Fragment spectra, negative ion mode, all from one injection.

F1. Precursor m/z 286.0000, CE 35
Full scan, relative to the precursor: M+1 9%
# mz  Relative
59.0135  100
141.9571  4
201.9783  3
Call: Fragments with one fitting formula: 59.0135 C2H3O2-. Candidate ion formulas, none certain: C5H10N3O7P2- (82% of fragment height). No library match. Eluted at 1.6 min.

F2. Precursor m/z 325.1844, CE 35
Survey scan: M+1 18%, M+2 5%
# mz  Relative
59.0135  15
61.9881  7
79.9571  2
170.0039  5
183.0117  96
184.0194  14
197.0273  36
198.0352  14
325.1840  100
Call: Tentatively 4-dodecan-6-ylbenzenesulfonic acid, CCCCCCC(CCCCC)c1ccc(S(=O)(=O)O)cc1 or a related isomer (C18H30O3S, [M-H]-). Class: Benzene and substituted derivatives. Eluted at 1.6 min.
Peak formulas, by exact mass: 325.1840 C18H29O3S- precursor | 198.0352 C9H10O3S-• | 197.0273 C9H9O3S- | 184.0194 C8H8O3S-• | 183.0117 C8H7O3S- | 59.0135 C2H3O2-
Structure candidates for C18H30O3S [M-H]-, most likely first: 4-dodecan-3-ylbenzenesulfonic acid, CCCCCCCCCC(CC)c1ccc(S(=O)(=O)O)cc1 30% | 4-dodecan-2-ylbenzenesulfonic acid, CCCCCCCCCCC(C)c1ccc(S(=O)(=O)O)cc1 9% | 4-dodecan-6-ylbenzenesulfonic acid, CCCCCCC(CCCCC)c1ccc(S(=O)(=O)O)cc1 3% | 4-(4,6,8-trimethylnonan-3-yl)benzenesulfonic acid, CCC(c1ccc(S(=O)(=O)O)cc1)C(C)CC(C)CC(C)C 3% | something else 55%

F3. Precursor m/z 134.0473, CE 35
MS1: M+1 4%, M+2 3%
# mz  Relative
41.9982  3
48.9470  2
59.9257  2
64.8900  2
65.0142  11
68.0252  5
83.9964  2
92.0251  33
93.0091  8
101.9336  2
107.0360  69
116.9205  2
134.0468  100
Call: [M-H]- of C5H5N5, probably Adenine, Nc1nc[nH]c2ncnc1-2. Eluted at 1.6 min.
Peak formulas, by exact mass: 134.0468 C5H4N5- precursor | 107.0360 C4H3N4- (HCN lost) | 92.0251 C4H2N3- (CH2N2 lost) | 65.0142 C3HN2- (C2H3N3 lost)
Structure candidates for C5H5N5 [M-H]-, most likely first: Adenine, Nc1nc[nH]c2ncnc1-2 88% | something else 12%

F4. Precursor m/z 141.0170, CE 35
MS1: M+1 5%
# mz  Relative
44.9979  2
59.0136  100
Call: Probably not a sample metabolite as such: salt cluster ion, C4H6O4Na-. Eluted at 1.6 min.

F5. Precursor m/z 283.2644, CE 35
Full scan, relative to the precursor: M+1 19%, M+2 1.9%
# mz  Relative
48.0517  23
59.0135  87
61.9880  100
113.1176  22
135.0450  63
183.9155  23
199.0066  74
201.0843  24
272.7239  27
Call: Ion formula C18H35O2-; adduct and structure open. Much of the strong signal is not assigned to this ion. Eluted at 1.6 min.

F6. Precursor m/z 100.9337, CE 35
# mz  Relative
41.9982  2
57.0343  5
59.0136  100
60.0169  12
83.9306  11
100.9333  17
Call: Formula: undetermined. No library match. Eluted at 1.6 min.

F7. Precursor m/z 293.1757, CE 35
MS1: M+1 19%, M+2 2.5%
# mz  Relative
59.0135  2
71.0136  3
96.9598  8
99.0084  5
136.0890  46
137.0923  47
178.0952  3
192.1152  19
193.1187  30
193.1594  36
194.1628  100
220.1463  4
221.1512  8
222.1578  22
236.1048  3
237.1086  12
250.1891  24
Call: Best ion formula, uncertain: C17H25O4-. Much of the strong signal is not assigned to this ion. Eluted at 1.6 min.

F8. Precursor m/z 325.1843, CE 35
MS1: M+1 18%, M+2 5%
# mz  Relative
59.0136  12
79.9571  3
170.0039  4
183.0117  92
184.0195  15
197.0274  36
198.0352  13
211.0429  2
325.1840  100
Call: Tentatively 4-dodecan-6-ylbenzenesulfonic acid, CCCCCCC(CCCCC)c1ccc(S(=O)(=O)O)cc1 or a related isomer (C18H30O3S, [M-H]-). Class: Benzene and substituted derivatives. Eluted at 1.6 min.
Peak formulas, by exact mass: 325.1840 C18H29O3S- precursor | 198.0352 C9H10O3S-• | 197.0274 C9H9O3S- | 184.0195 C8H8O3S-• | 183.0117 C8H7O3S- | 59.0136 C2H3O2-
Structure candidates for C18H30O3S [M-H]-, most likely first: 4-dodecan-3-ylbenzenesulfonic acid, CCCCCCCCCC(CC)c1ccc(S(=O)(=O)O)cc1 30% | 4-dodecan-2-ylbenzenesulfonic acid, CCCCCCCCCCC(C)c1ccc(S(=O)(=O)O)cc1 9% | 4-dodecan-6-ylbenzenesulfonic acid, CCCCCCC(CCCCC)c1ccc(S(=O)(=O)O)cc1 3% | 4-(4,6,8-trimethylnonan-3-yl)benzenesulfonic acid, CCC(c1ccc(S(=O)(=O)O)cc1)C(C)CC(C)CC(C)C 3% | something else 55%

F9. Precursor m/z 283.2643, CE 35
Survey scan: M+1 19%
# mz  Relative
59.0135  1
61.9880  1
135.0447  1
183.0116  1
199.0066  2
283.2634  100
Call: Ion formula C18H35O2-; adduct and structure open. Eluted at 1.6 min.

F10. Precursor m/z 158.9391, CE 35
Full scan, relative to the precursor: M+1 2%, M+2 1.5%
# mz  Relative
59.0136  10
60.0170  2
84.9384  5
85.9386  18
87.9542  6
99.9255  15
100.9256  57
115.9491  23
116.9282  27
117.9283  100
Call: Likely inorganic or metal-containing ion. Eluted at 1.5 min.

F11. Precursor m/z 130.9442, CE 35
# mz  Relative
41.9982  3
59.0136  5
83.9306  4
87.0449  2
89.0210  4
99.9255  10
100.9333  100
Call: Likely inorganic or metal-containing ion. Eluted at 1.6 min.

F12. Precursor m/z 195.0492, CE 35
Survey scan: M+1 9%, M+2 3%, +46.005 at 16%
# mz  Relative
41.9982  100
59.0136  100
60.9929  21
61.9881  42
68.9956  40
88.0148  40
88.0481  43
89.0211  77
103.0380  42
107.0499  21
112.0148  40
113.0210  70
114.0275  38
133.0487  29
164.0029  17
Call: Fragments with one fitting formula: 107.0499 C7H7O-, 59.0136 C2H3O2-. Formula: undetermined. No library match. Eluted at 1.6 min.

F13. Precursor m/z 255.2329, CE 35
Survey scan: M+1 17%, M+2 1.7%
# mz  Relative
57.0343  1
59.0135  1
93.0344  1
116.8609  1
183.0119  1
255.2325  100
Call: A weak lead: FA 16:0, C16H32O2, [M-H]-. Eluted at 1.6 min.
Peak formulas, by exact mass: 255.2325 C16H31O2- precursor | 59.0135 C2H3O2- | 57.0343 C3H5O-

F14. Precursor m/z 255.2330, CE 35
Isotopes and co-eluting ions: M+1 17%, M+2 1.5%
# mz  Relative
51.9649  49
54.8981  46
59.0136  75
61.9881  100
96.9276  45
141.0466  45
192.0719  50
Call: Best ion formula, uncertain: C16H31O2-. Much of the strong signal is not assigned to this ion. Eluted at 1.6 min.

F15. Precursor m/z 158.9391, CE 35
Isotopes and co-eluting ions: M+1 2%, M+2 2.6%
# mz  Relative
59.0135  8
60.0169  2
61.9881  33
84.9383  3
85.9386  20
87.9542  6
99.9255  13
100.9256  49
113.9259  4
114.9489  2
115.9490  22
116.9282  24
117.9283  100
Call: Likely inorganic or metal-containing ion. Eluted at 1.6 min.

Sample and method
Organism or sample type: Homo sapiens
MS platform: Thermo Orbitrap Fusion Lumos Tribrid
Preparation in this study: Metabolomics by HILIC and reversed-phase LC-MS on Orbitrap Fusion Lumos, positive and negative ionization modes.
Sample metadata: treatment: rapamycin (mTOR inhibitor); material: CAR-T cells; method: HILIC negative mode; health: leukemia, short-term responder to CD19 CAR T therapy; outcome: Short term responders
Project: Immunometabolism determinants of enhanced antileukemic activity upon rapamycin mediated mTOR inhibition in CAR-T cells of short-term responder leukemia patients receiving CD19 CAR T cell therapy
